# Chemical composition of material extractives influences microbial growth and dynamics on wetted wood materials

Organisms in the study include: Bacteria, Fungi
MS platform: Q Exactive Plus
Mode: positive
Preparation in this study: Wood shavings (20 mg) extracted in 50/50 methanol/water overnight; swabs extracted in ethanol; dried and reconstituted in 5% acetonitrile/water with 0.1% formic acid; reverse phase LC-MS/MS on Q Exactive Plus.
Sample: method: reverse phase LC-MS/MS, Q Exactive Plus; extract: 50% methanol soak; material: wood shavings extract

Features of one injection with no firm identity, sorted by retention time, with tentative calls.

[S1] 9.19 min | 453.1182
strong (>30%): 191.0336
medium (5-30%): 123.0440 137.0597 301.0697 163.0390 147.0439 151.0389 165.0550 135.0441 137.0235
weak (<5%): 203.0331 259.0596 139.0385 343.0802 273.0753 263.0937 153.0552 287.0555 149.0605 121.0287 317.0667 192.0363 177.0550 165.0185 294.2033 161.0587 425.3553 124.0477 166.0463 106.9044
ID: [M+H]+ of C24H20O9; best candidate, uncertain: Cinchonain-Ib, O=C1CC(c2ccc(O)c(O)c2)c2c(cc(O)c3c2OC(c2ccc(O)c(O)c2)C(O)C3)O1. Likely class: Flavonoids.
Fragment ions: 343.0802 = C18H15O7+; 301.0697 = C16H13O6+; 259.0596 = C14H11O5+; 203.0331 = C11H7O4+; 191.0336 = C10H7O4+; 165.0550 = C9H9O3+; 163.0390 = C9H7O3+; 151.0389 = C8H7O3+; 147.0439 = C9H7O2+; 139.0385 = C7H7O3+; 137.0597 = C8H9O2+; 137.0235 = C7H5O3+; 135.0441 = C8H7O2+; 123.0440 = C7H7O2+
Ranked candidates for C24H20O9 [M+H]+: Cinchonain-Ib, O=C1CC(c2ccc(O)c(O)c2)c2c(cc(O)c3c2OC(c2ccc(O)c(O)c2)C(O)C3)O1 64%; cinchonain Id, O=C1CC(c2ccc(O)c(O)c2)c2c(O)cc3c(c2O1)CC(O)C(c1ccc(O)c(O)c1)O3 5%; O=C1CC(c2ccc(O)c(O)c2)c2c(cc3c(c2O)CC(O)C(c2ccc(O)c(O)c2)O3)O1 4%; not listed 27%

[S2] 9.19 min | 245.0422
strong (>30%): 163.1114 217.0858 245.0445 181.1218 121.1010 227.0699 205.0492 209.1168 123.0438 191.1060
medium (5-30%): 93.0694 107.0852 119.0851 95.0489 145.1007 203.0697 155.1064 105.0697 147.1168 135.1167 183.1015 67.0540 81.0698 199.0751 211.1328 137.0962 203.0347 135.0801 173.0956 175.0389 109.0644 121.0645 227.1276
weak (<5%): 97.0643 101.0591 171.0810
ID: Low-mass fragments fit 105.0697 C8H9+.

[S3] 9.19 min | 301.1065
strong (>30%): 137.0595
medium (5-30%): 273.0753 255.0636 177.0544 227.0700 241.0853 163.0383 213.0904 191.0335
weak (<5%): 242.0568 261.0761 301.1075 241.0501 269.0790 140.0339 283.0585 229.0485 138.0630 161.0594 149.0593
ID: C17H17O5+; most likely C17H16O5 as [M+H]+. No structure assigned.
Fragment ions: 301.1075 = precursor; 273.0753 = C15H13O5+ (C2H4 lost); 261.0761 = C14H13O5+ (C3H4 lost); 255.0636 = C15H11O4+ (C2H6O lost); 241.0853 = C15H13O3+ (C2H4O2 lost); 241.0501 = C14H9O4+ (C3H8O lost); 227.0700 = C14H11O3+ (C3H6O2 lost); 213.0904 = C14H13O2+ (C3H4O3 lost); 191.0335 = C10H7O4+; 177.0544 = C10H9O3+; 163.0383 = C9H7O3+; 137.0595 = C8H9O2+
Ranked candidates for C17H16O5 [M+H]+: 8-Hydroxy-3,9-dimethoxypterocarpan, COc1ccc2c(c1)OCC1c3cc(O)c(OC)cc3OC21 6%; 4-Hydroxyhomopterocarpin, COc1ccc2c(c1)OC1c3ccc(OC)c(O)c3OCC21 5%; not listed 89%

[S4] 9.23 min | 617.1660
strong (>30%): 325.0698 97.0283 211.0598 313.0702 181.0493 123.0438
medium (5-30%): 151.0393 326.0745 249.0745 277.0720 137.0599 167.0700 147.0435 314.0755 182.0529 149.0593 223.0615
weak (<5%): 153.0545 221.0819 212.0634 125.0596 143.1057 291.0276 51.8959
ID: Best ion formula, uncertain: C33H29O12+. This scan alone may not settle the call.
Fragment ions: 325.0698 = C18H13O6+; 313.0702 = C17H13O6+; 277.0720 = C14H13O6+; 249.0745 = C13H13O5+; 223.0615 = C11H11O5+; 211.0598 = C10H11O5+; 181.0493 = C9H9O4+; 167.0700 = C9H11O3+; 151.0393 = C8H7O3+; 149.0593 = C9H9O2+; 147.0435 = C9H7O2+; 137.0599 = C8H9O2+; 123.0438 = C7H7O2+; 97.0283 = C5H5O2+

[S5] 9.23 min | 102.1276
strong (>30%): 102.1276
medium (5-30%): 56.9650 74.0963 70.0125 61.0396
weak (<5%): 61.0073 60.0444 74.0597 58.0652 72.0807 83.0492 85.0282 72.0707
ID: The ion is C6H16N+.

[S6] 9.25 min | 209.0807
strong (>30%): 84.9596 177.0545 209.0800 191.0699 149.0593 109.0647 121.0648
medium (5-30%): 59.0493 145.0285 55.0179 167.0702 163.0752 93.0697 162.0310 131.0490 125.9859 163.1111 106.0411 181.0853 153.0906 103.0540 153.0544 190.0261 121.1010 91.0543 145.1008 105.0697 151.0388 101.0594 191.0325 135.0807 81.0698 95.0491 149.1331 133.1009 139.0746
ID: The ion is C11H13O4+.
Fragment ions: 209.0800 = precursor; 191.0699 = C11H11O3+ (H2O lost); 181.0853 = C10H13O3+ (CO lost); 177.0545 = C10H9O3+ (CH4O lost); 167.0702 = C9H11O3+ (C2H2O lost); 163.0752 = C10H11O2+ (CH2O2 lost); 153.0906 = C9H13O2+ (C2O2 lost); 153.0544 = C8H9O3+ (C3H4O lost); 151.0388 = C8H7O3+ (C3H6O lost); 149.0593 = C9H9O2+ (C2H4O2 lost); 145.0285 = C9H5O2+ (C2H8O2 lost); 139.0746 = C8H11O2+ (C3H2O2 lost); 135.0807 = C9H11O+ (C2H2O3 lost); 131.0490 = C9H7O+ (C2H6O3 lost); 121.1010 = C9H13+ (C2O4 lost); 121.0648 = C8H9O+ (C3H4O3 lost); 109.0647 = C7H9O+; 105.0697 = C8H9+; 103.0540 = C8H7+; 101.0594 = C5H9O2+; 95.0491 = C6H7O+; 93.0697 = C7H9+; 91.0543 = C7H7+; 81.0698 = C6H9+; 59.0493 = C3H7O+; 55.0179 = C3H3O+
Ranked candidates for C11H12O4 [M+H]+: Sinapaldehyde, COc1cc(C=CC=O)cc(OC)c1O 19%; Methyl ferulate, COC(=O)C=Cc1ccc(O)c(OC)c1 6%; not listed 75%

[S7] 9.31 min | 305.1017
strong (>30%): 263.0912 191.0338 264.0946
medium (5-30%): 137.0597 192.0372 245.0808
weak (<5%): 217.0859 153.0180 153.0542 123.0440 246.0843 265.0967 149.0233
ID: C16H17O6+; most likely C16H16O6 as [M+H]+. No structure assigned.
Fragment ions: 263.0912 = C14H15O5+ (C2H2O lost); 245.0808 = C14H13O4+ (C2H4O2 lost); 217.0859 = C13H13O3+ (C3H4O3 lost); 191.0338 = C10H7O4+; 137.0597 = C8H9O2+
Ranked candidates for C16H16O6 [M+H]+: CC(=O)Oc1c2c(cc3ccc(=O)oc13)CC(C(C)(C)O)O2 27%; not listed 73%

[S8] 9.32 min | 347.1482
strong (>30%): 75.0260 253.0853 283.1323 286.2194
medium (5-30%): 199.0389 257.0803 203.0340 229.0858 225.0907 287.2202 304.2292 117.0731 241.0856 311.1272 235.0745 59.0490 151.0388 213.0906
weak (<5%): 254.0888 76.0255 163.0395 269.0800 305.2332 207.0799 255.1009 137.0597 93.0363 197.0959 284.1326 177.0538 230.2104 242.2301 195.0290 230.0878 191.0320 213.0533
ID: Best ion formula, uncertain: C19H23O6+. This scan alone may not settle the call.
Fragment ions: 311.1272 = C19H19O4+ (2 H2O lost); 283.1323 = C18H19O3+ (CH2O2 + H2O lost); 269.0800 = C16H13O4+ (C3H10O2 lost); 257.0803 = C15H13O4+ (C4H10O2 lost); 255.1009 = C16H15O3+ (C3H8O3 lost); 253.0853 = C16H13O3+ (C3H10O3 lost); 241.0856 = C15H13O3+; 235.0745 = C16H11O2+; 229.0858 = C14H13O3+; 225.0907 = C15H13O2+; 213.0906 = C14H13O2+; 203.0340 = C11H7O4+; 199.0389 = C12H7O3+; 163.0395 = C9H7O3+; 151.0388 = C8H7O3+; 59.0490 = C3H7O+

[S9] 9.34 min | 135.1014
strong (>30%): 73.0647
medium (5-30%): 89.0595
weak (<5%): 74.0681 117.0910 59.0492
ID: Likely 2-(2-Ethoxyethoxy)ethanol, CCOCCOCCO (C6H14O3, [M+H]+).
Fragment ions: 89.0595 = C4H9O2+ (C2H6O lost); 73.0647 = C4H9O+ (C2H6O2 lost)
Ranked candidates for C6H14O3 [M+H]+: 2-(2-Ethoxyethoxy)ethanol, CCOCCOCCO 80%; not listed 20%

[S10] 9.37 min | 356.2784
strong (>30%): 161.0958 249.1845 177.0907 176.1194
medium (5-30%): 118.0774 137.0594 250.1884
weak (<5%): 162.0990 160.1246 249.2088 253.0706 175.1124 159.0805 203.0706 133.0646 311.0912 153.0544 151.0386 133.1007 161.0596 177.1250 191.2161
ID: [M+NH4]+ of C20H34O4; best candidate, uncertain: 1,4-bis(2-tert-butylperoxypropan-2-yl)benzene, CC(C)(C)OOC(C)(C)c1ccc(C(C)(C)OOC(C)(C)C)cc1.
Fragment ions: 177.0907 = C11H13O2+; 161.0958 = C11H13O+; 137.0594 = C8H9O2+
Ranked candidates for C20H34O4 [M+NH4]+: 1,4-bis(2-tert-butylperoxypropan-2-yl)benzene, CC(C)(C)OOC(C)(C)c1ccc(C(C)(C)OOC(C)(C)C)cc1 56%; not listed 44%

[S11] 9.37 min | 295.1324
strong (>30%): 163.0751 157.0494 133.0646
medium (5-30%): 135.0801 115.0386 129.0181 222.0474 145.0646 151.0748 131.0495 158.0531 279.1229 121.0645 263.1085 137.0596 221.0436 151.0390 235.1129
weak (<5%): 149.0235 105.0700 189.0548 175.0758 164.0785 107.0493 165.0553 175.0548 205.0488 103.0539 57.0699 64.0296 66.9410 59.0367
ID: Ranked ion formulas (unconfirmed): C11H23N2O5S+ (score 0.09, explains 81%).

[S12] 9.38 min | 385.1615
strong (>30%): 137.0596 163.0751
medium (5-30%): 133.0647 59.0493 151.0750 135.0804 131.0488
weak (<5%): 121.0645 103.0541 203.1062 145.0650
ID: Likely Secoisolariciresinol, COc1cc(CC(CO)C(CO)Cc2ccc(O)c(OC)c2)ccc1O or a close isomer (C20H26O6, [M+Na]+).
Fragment ions: 163.0751 = C10H11O2+; 151.0750 = C9H11O2+; 137.0596 = C8H9O2+; 135.0804 = C9H11O+; 133.0647 = C9H9O+; 131.0488 = C9H7O+; 121.0645 = C8H9O+; 59.0493 = C3H7O+
Ranked candidates for C20H26O6 [M+Na]+: Secoisolariciresinol, COc1cc(CC(CO)C(CO)Cc2ccc(O)c(OC)c2)ccc1O 46%; Ligraminol E, COc1cc(CC(CO)Oc2ccc(CCCO)cc2OC)ccc1O 4%; not listed 50%

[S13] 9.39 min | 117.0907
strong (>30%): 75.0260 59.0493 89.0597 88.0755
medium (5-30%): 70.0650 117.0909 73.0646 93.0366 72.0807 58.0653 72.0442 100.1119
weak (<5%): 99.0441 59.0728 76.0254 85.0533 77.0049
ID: Mass differences fit C2H4 to 89.0597. Low-mass fragments fit 89.0597 C4H9O2+, 88.0755 C4H10NO+, 72.0807 C4H10N+, 72.0442 C3H6NO+, 70.0650 C4H8N+, 59.0493 C3H7O+, 58.0653 C3H8N+.

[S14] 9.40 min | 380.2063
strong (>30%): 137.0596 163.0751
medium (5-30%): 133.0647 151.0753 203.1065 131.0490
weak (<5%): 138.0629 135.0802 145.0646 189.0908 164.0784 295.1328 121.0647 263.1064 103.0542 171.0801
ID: Tentatively Secoisolariciresinol, COc1cc(CC(CO)C(CO)Cc2ccc(O)c(OC)c2)ccc1O or a related isomer (C20H26O6, [M+NH4]+).
Fragment ions: 203.1065 = C13H15O2+; 163.0751 = C10H11O2+; 151.0753 = C9H11O2+; 137.0596 = C8H9O2+; 135.0802 = C9H11O+; 133.0647 = C9H9O+; 131.0490 = C9H7O+
Ranked candidates for C20H26O6 [M+NH4]+: Secoisolariciresinol, COc1cc(CC(CO)C(CO)Cc2ccc(O)c(OC)c2)ccc1O 23%; Tetrahydrodehydrodiconiferyl alcohol, COc1cc(CC(CO)c2cc(CCCO)cc(OC)c2O)ccc1O 4%; not listed 73%

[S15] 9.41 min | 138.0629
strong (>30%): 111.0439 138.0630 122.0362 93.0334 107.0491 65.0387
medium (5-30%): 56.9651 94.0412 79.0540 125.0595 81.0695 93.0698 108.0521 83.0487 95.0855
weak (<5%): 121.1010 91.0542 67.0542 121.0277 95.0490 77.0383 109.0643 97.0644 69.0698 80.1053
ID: No annotation.
